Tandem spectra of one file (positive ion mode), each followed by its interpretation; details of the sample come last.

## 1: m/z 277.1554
86.0969 413 C5H12N+
104.0532 116
120.0809 416 C8H10N+
130.0863 999 C6H12NO2+
147.0474 125
164.0738 442
169.1334 40 C9H17N2O+
190.1225 62 C12H16NO+
204.1382 75 C13H18NO+
232.1330 222 C14H18NO2+
277.1548 393 C15H21N2O3+ (precursor)
ID: C15H21N2O3+; most likely C15H20N2O3 as [M+H]+. No structure assigned. Estimated probability 0.81. Retention 4.2 min.

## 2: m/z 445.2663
84.0450 102 C4H6NO+
84.0814 98 C5H10N+
86.0970 999 C5H12N+
116.0709 151 C5H10NO2+
129.1024 117 C6H13N2O+
132.1020 52 C6H14NO2+
143.1179 55 C7H15N2O+
155.0815 56 C7H11N2O2+
157.1336 68 C8H17N2O+
162.0761 77 C6H12NO4+
185.1287 54 C9H17N2O2+
185.1648 83 C10H21N2O+
187.1078 174 C8H15N2O3+
197.1288 73 C10H17N2O2+
199.1806 107 C11H23N2O+
201.1233 86 C9H17N2O3+
213.1597 61 C11H21N2O2+
215.1031 159 C9H15N2O4+
215.1386 132 C10H19N2O3+
227.1754 64 C12H23N2O2+
231.1704 86 C11H23N2O3+
243.1334 86 C11H19N2O4+
ID: Ion formula probably C20H37N4O7+. A better scan would help confirm this. Estimated probability 0.69. Retention 4.2 min.

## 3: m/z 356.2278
84.0814 40
86.0970 106
87.0446 999 C4H7O2+
89.0602 94 C4H9O2+
113.0600 72 C6H9O2+
129.1024 63
131.0704 237 C6H11O3+
133.0860 50
175.0968 44 C8H15O4+
219.1226 87
356.2285 200 C15H34NO8+ (precursor)
ID: C15H34NO8+; most likely C15H30O8 as [M+NH4]+. No structure assigned. Estimated probability 0.79. Retention 4.3 min.

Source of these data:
Source given for the study: environmental samples
Mass spectrometer: Q Exactive
Sample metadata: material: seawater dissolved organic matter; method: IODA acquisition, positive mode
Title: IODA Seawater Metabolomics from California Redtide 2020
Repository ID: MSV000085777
